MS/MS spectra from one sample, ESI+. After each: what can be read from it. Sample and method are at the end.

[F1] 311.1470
++++ [over 50%]: [181.0839 [C8H14NaO3+ (loss of C6H10O3)]]
+++ [15 to 50%]: [121.0615, 123.0430 [C5H8NaO2+ (loss of C9H16O4)], 123.0807, 137.0579 [C6H10NaO2+ (loss of C8H14O4)], 179.0670, 183.0639 [C7H12NaO4+ (loss of C7H12O2)], 237.1116 [C11H18NaO4+ (loss of C3H6O2)], 251.1245, 309.1311, 309.1650, 311.1508 [precursor]]
++ [4 to 15%]: [97.0640, 135.0811 [C9H11O+ (loss of C5H13NaO5)], 139.1136, 163.1190, 169.0485 [C6H10NaO4+ (loss of C8H14O2)], 182.0877, 193.0810, 221.1167, 235.0953 [C11H16NaO4+ (loss of C3H8O2)], 252.1289]
Identity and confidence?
Tentative composition C14H24NaO6+. The call may need more than this one scan. Estimated probability 0.68. RT 450 s.

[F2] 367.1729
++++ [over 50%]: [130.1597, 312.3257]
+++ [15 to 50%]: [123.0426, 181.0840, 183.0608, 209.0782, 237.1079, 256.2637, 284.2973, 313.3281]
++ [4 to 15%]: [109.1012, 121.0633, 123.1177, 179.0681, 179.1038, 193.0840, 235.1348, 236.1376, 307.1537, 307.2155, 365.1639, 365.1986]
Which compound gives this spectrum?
Tentative composition C17H28NaO7+. A better scan would help confirm this. Some main peaks are unassigned, so the spectrum may be mixed. RT 454 s.

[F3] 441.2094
++++ [over 50%]: [123.0405, 179.0705 [C10H11O3+], 181.0849 [C8H14NaO3+], 209.0791 [C9H14NaO4+], 237.1110 [C11H18NaO4+], 255.1202 [C11H20NaO5+ (loss of C9H14O4)]]
+++ [15 to 50%]: [122.0971, 137.0583 [C6H10NaO2+], 179.1036, 183.0641 [C7H12NaO4+], 193.0845 [C9H14NaO3+], 195.1007 [C9H16NaO3+], 197.0814 [C10H13O4+], 211.0952 [C9H16NaO4+], 223.0932, 235.1305 [C12H20NaO3+], 237.1471 [C12H22NaO3+], 251.1266 [C12H20NaO4+ (loss of C8H14O5)], 253.1059 [C11H18NaO5+ (loss of C9H16O4)], 295.1509, 309.1658, 439.2312]
Which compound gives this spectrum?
Ion C20H34NaO9+, likely [M+Na]+ of C20H34O9; structure open. A better scan would help confirm this. Estimated probability 0.80. RT 475 s.

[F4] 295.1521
++++ [over 50%]: [179.0679 [C8H12NaO3+ (loss of C6H12O2)], 237.1102 [C11H18NaO4+ (loss of C3H6O)]]
+++ [15 to 50%]: [123.0397, 223.0960, 293.1364, 295.1497 [precursor]]
++ [4 to 15%]: [109.1020 [C8H13+ (loss of C6H11NaO5)], 111.0028, 121.1023 [C9H13+ (loss of C5H11NaO5)], 145.1041, 163.0732 [C8H12NaO2+ (loss of C6H12O3)], 164.1058, 179.1052 [C9H16NaO2+ (loss of C5H8O3)], 180.0723, 180.1051, 195.0991 [C9H16NaO3+ (loss of C5H8O2)], 221.0795 [C10H14NaO4+ (loss of C4H10O)], 235.0911, 235.1298, 238.1136, 277.1095, 293.1734]
Which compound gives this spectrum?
Ion C14H24NaO5+, likely [M+Na]+ of C14H24O5; structure open. A better scan would help confirm this. Estimated probability 0.71. RT 476 s.

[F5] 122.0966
++++ [over 50%]: [122.0968 [precursor]]
+++ [15 to 50%]: [106.0655 [C7H8N+ (loss of CH4)], 107.0729 [C7H9N+•]]
++ [4 to 15%]: [77.0391 [C6H5+ (loss of C2H7N)], 79.0549 [C6H7+ (loss of C2H5N)], 105.0454, 120.0795]
+ [up to 4%]: [78.0410, 80.0493 [C5H6N+ (loss of C3H6)], 81.0703 [C6H9+ (loss of C2H3N)], 91.0551 [C7H7+ (loss of CH5N)], 92.0474, 94.0639, 95.0489, 96.0532, 108.0743]
What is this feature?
Ion C8H12N+, likely [M+H]+ of C8H11N; structure open. Estimated probability 0.89. RT 466 s.
Possible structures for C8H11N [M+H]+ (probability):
  2,4,6-Trimethylpyridine, Cc1cc(C)nc(C)c1, p=0.21
  3,5-Xylidine, Cc1cc(C)cc(N)c1, p=0.04
  2,3-Xylidine, Cc1cccc(N)c1C, p=0.03
  2,4-Dimethylaniline, Cc1ccc(N)c(C)c1, p=0.03
  other, p=0.69

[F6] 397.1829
++++ [over 50%]: [123.0419 [C5H8NaO2+], 209.0794 [C9H14NaO4+ (loss of C9H16O4)], 267.1206 [C12H20NaO5+ (loss of C6H10O3)]]
+++ [15 to 50%]: [121.0601, 137.0555, 181.0858 [C10H13O3+], 183.0626 [C7H12NaO4+], 193.0795, 197.0787 [C8H14NaO4+], 205.0901, 207.1008 [C10H16NaO3+ (loss of C8H14O5)], 223.0942 [C10H16NaO4+ (loss of C8H14O4)], 235.1342 [C14H19O3+ (loss of C4H11NaO5)], 237.1098 [C11H18NaO4+ (loss of C7H12O4)], 251.0880, 265.1095, 323.1484 [C15H24NaO6+ (loss of C3H6O2)], 395.2015, 397.1866 [precursor]]
++ [4 to 15%]: [123.0790, 239.0889 [C10H16NaO5+ (loss of C8H14O3)], 395.2368]
Which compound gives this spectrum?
Ion C18H30NaO8+, likely [M+Na]+ of C18H30O8; structure open. A better scan would help confirm this. Estimated probability 0.79. RT 527 s.

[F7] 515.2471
++++ [over 50%]: [123.0430 [C5H8NaO2+], 137.0581 [C6H10NaO2+], 181.0840 [C8H14NaO3+], 195.0991 [C9H16NaO3+], 197.0801 [C8H14NaO4+], 255.1219 [C11H20NaO5+]]
+++ [15 to 50%]: [122.0981, 183.0646, 193.0821, 209.0772, 223.0939 [C10H16NaO4+], 237.1085, 251.0864 [C20H11+], 251.1285 [C14H19O4+], 253.1081 [C13H17O5+], 267.1208 [C12H20NaO5+], 269.1382, 271.1166 [C11H20NaO6+], 311.1551, 325.1612, 329.1551, 513.2739]
Annotation?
Tentative composition C23H40NaO11+. A better scan would help confirm this. Estimated probability 0.75. RT 505 s.

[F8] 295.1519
++++ [over 50%]: [179.0680 [C8H12NaO3+ (loss of C6H12O2)], 237.1095 [C11H18NaO4+ (loss of C3H6O)]]
+++ [15 to 50%]: [221.1154 [C11H18NaO3+ (loss of C3H6O2)], 235.1344 [C14H19O3+ (loss of H5NaO2)], 293.1740, 295.1527 [precursor]]
++ [4 to 15%]: [105.0687, 121.0647 [C8H9O+ (loss of C6H15NaO4)], 121.0878, 123.0433, 123.0816, 125.0200, 137.0596 [C8H9O2+ (loss of C6H15NaO3)], 163.0723, 164.1078, 180.0667, 181.0874 [C10H13O3+ (loss of C4H11NaO2)], 183.0667 [C9H11O4+ (loss of C5H13NaO)], 195.1008 [C9H16NaO3+ (loss of C5H8O2)], 207.0995 [C10H16NaO3+ (loss of C4H8O2)], 235.0889, 293.1356]
Which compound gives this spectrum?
Tentative composition C14H24NaO5+. A better scan would help confirm this. Estimated probability 0.77. RT 511 s.
Possible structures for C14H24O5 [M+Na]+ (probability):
  1,2-bis[(4S)-2,2-dimethyl-1,3-dioxolan-4-yl]but-3-en-2-ol, C=CC(O)(CC1COC(C)(C)O1)C1COC(C)(C)O1, p=0.12
  other, p=0.88

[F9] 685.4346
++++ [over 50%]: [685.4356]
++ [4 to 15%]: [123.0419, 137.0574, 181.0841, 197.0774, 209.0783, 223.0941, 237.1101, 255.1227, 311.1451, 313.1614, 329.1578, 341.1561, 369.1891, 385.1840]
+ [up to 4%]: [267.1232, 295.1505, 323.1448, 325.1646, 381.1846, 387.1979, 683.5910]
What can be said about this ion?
Tentative composition C42H63NaO4P+. Another ion of the same compound would help confirm this. RT 523 s.

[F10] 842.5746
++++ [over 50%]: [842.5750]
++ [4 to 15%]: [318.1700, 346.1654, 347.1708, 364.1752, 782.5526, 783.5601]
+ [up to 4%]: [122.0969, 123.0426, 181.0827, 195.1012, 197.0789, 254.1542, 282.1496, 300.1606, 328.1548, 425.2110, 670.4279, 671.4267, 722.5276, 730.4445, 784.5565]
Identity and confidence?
Precursor loses C2H4O2 to 782.5526. Fragments with one fitting formula: 122.0969 C8H12N+. Formula: undetermined. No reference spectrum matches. RT 465 s.

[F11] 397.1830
++++ [over 50%]: [123.0420 [C5H8NaO2+], 207.0985, 209.0786 [C9H14NaO4+ (loss of C9H16O4)], 267.1217 [C12H20NaO5+ (loss of C6H10O3)]]
+++ [15 to 50%]: [121.0635 [C6H10NaO+], 125.0245 [C6H5O3+], 137.0623, 163.0751 [C10H11O2+], 164.0804, 177.0884 [C9H14NaO2+], 179.1051 [C9H16NaO2+], 181.0846 [C8H14NaO3+], 183.0642 [C7H12NaO4+], 193.0834 [C9H14NaO3+], 223.0947 [C10H16NaO4+ (loss of C8H14O4)], 237.1081, 255.1176, 265.0966, 323.1464 [C15H24NaO6+ (loss of C3H6O2)], 394.3517, 395.1772, 397.1851 [precursor]]
Identity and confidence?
Ion C18H30NaO8+, likely [M+Na]+ of C18H30O8; structure open. A better scan would help confirm this. Estimated probability 0.80. RT 493 s.

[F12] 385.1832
++++ [over 50%]: [123.0418 [C5H8NaO2+], 183.0644 [C7H12NaO4+], 255.1213 [C11H20NaO5+ (loss of C6H10O3)]]
+++ [15 to 50%]: [121.0635 [C6H10NaO+], 137.0580 [C6H10NaO2+], 181.0841 [C8H14NaO3+], 197.0809 [C10H13O4+ (loss of C7H17NaO4)]]
++ [4 to 15%]: [123.0806, 138.0652, 165.0539, 177.0880, 179.0679 [C8H12NaO3+], 179.1054 [C9H16NaO2+], 193.0820, 195.1011, 209.0808 [C11H13O4+ (loss of C6H17NaO4)], 223.0952 [C10H16NaO4+ (loss of C7H14O4)], 237.1134, 253.1013, 383.1671, 383.2068, 385.1819 [precursor]]
Which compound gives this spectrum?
Tentative composition C17H30NaO8+. Estimated probability 0.60. RT 469 s.

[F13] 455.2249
++++ [over 50%]: [123.0424 [C5H8NaO2+], 137.0576 [C6H10NaO2+], 209.0782 [C9H14NaO4+], 237.1100 [C11H18NaO4+], 455.2242]
+++ [15 to 50%]: [122.0979, 163.0741 [C8H12NaO2+], 179.0692 [C8H12NaO3+], 181.0856 [C10H13O3+], 193.0852 [C9H14NaO3+], 195.1011, 197.0808 [C10H13O4+], 223.0940 [C10H16NaO4+], 251.1230, 255.1193, 265.1044 [C12H18NaO5+ (loss of C9H18O4)], 267.1190, 323.1443, 325.1642, 452.4296, 453.2183, 453.2442]
Best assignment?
Ion C21H36NaO9+, likely [M+Na]+ of C21H36O9; structure open. A better scan would help confirm this. Estimated probability 0.72. RT 513 s.

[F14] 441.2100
++++ [over 50%]: [123.0417 [C5H8NaO2+], 179.0671, 181.0831, 183.0630 [C7H12NaO4+], 237.1118, 237.1459 [C12H22NaO3+]]
+++ [15 to 50%]: [121.0628 [C6H10NaO+], 122.0960, 137.0564, 177.0888 [C9H14NaO2+], 179.1055 [C9H16NaO2+], 195.0979, 197.0766, 209.0793 [C9H14NaO4+], 223.0939 [C10H16NaO4+], 235.1327 [C14H19O3+], 251.1263 [C12H20NaO4+ (loss of C8H14O5)], 253.1058 [C11H18NaO5+ (loss of C9H16O4)], 253.1410 [C12H22NaO4+ (loss of C8H12O5)], 255.1215 [C11H20NaO5+ (loss of C9H14O4)], 295.1517 [C14H24NaO5+ (loss of C6H10O4)], 313.1647]
Annotation?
Ion C20H34NaO9+, likely [M+Na]+ of C20H34O9; structure open. A better scan would help confirm this. Estimated probability 0.81. RT 512 s.

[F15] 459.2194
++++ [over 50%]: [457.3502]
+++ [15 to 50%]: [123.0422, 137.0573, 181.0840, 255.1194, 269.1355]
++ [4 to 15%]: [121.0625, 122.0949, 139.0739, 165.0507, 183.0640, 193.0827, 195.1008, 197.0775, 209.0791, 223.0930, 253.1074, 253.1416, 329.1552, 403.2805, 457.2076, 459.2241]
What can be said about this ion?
Reads as magnesium adduct ion (MgC16H38N3O8Cl+). Estimated probability 0.85. RT 526 s.

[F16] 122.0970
++++ [over 50%]: [122.0962 [precursor]]
+++ [15 to 50%]: [106.0650 [C7H8N+ (loss of CH4)], 107.0728 [C7H9N+•]]
++ [4 to 15%]: [79.0551 [C6H7+ (loss of C2H5N)], 105.0460, 120.0820]
+ [up to 4%]: [77.0396 [C6H5+ (loss of C2H7N)], 80.0530, 81.0718, 92.0520, 95.0520, 95.0867 [C7H11+ (loss of HCN)], 108.0753]
Identity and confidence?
Ion C8H12N+, likely [M+H]+ of C8H11N; structure open. Estimated probability 0.89. RT 508 s.
Possible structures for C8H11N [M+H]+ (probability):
  2,4,6-Trimethylpyridine, Cc1cc(C)nc(C)c1, p=0.21
  3,5-Xylidine, Cc1cc(C)cc(N)c1, p=0.04
  2,3-Xylidine, Cc1cccc(N)c1C, p=0.03
  2,4-Dimethylaniline, Cc1ccc(N)c(C)c1, p=0.03
  other, p=0.69

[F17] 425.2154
++++ [over 50%]: [123.0410, 181.0834 [C8H14NaO3+], 237.1110 [C11H18NaO4+ (loss of C9H16O4)], 295.1508]
+++ [15 to 50%]: [122.0960, 125.0208 [C4H6NaO3+], 137.0577 [C6H10NaO2+], 177.0904, 179.1055 [C9H16NaO2+], 183.0614, 193.0843 [C9H14NaO3+], 195.1024 [C11H15O3+], 209.0767, 223.0953 [C10H16NaO4+], 251.0917, 251.1286 [C14H19O4+ (loss of C6H15NaO4)], 255.1214 [C11H20NaO5+ (loss of C9H14O3)], 267.1203 [C12H20NaO5+ (loss of C8H14O3)], 277.1421 [C14H22NaO4+ (loss of C6H12O4)], 291.1568 [C15H24NaO4+ (loss of C5H10O4)], 293.1354, 422.3834]
Annotation?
Ion C20H34NaO8+, likely [M+Na]+ of C20H34O8; structure open. A better scan would help confirm this. Estimated probability 0.86. RT 498 s.

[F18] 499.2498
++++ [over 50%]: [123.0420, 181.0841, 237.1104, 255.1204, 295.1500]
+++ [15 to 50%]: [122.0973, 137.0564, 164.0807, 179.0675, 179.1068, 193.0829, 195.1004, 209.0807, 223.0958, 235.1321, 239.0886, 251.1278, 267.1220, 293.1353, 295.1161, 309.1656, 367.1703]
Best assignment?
Fragments with one fitting formula: 122.0973 C8H12N+. Formula: undetermined. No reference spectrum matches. RT 477 s.

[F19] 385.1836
++++ [over 50%]: [123.0417 [C5H8NaO2+], 255.1217 [C11H20NaO5+ (loss of C6H10O3)]]
+++ [15 to 50%]: [121.0620 [C6H10NaO+], 137.0556, 138.0643, 181.0842 [C8H14NaO3+], 183.0651 [C9H11O4+], 195.1025 [C11H15O3+ (loss of C6H15NaO5)], 197.0786 [C8H14NaO4+ (loss of C9H16O4)], 237.1108 [C11H18NaO4+ (loss of C6H12O4)]]
++ [4 to 15%]: [125.0207 [C4H6NaO3+], 151.0753 [C9H11O2+], 179.0668, 179.1050 [C9H16NaO2+], 223.0950 [C10H16NaO4+ (loss of C7H14O4)], 225.0742 [C9H14NaO5+ (loss of C8H16O3)], 251.1287 [C14H19O4+ (loss of C3H11NaO4)], 253.1031, 256.1262, 295.1512 [C14H24NaO5+ (loss of C3H6O3)], 383.2179, 385.1833 [precursor]]
Which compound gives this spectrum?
Tentative composition C17H30NaO8+. Estimated probability 0.60. RT 502 s.

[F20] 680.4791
++++ [over 50%]: [495.2656 [C30H40O4P+ (loss of C12H27N)], 551.3283 [C34H48O4P+ (loss of C8H19N)], 607.3912 [C38H56O4P+ (loss of C4H11N)]]
+++ [15 to 50%]: [439.2055 [C26H32O4P+], 496.2697, 552.3302, 608.3944, 663.4522, 664.4559]
++ [4 to 15%]: [123.0420, 181.0842, 197.0785, 237.1104, 295.1559, 323.1489, 329.1553, 341.1616, 497.2789, 553.3347, 665.4542, 677.4774, 678.4776]
Which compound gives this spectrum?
Likely Tris(2,4-di-tert-butylphenyl)phosphate, CC(C)(C)c1ccc(OP(=O)(Oc2ccc(C(C)(C)C)cc2C(C)(C)C)Oc2ccc(C(C)(C)C)cc2C(C)(C)C)c(C(C)(C)C)c1 (C42H63O4P, [M+NH4]+). Class: Organic phosphoric acids and derivatives. Estimated probability 0.78. RT 520 s.
Possible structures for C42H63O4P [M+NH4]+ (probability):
  Tris(2,4-di-tert-butylphenyl)phosphate, CC(C)(C)c1ccc(OP(=O)(Oc2ccc(C(C)(C)C)cc2C(C)(C)C)Oc2ccc(C(C)(C)C)cc2C(C)(C)C)c(C(C)(C)C)c1, p=0.78
  other, p=0.22

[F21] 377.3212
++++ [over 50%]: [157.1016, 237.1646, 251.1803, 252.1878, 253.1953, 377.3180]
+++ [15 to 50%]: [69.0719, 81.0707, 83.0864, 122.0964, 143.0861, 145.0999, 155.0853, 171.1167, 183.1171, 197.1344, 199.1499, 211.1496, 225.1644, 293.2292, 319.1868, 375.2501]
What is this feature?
Tentative formulas, best first: C28H41+ 0.81. Under C28H41+: fragments: 253.1953 C19H25+, 251.1803 C19H23+, 237.1646 C18H21+, 225.1644 C17H21+, 211.1496 C16H19+, 183.1171 C14H15+, 171.1167 C13H15+, 157.1016 C12H13+, 155.0853 C12H11+, 143.0861 C11H11+, 83.0864 C6H11+, 81.0707 C6H9+. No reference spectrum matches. RT 493 s.

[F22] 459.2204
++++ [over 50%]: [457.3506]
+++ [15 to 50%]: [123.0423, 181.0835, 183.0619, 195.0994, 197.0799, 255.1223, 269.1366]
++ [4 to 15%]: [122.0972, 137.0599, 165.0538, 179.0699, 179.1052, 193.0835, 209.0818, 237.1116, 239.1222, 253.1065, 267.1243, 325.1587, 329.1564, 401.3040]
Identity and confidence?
Reads as magnesium adduct ion (MgC16H38N3O8Cl+). Estimated probability 0.85. RT 499 s.

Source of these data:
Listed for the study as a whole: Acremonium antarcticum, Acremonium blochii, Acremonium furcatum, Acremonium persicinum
Mass spectrometer: impact HD
Preparation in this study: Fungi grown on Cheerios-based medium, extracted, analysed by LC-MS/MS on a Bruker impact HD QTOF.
Method: LC-MS/MS, Bruker impact HD
Medium: Cheerios-based medium
Project: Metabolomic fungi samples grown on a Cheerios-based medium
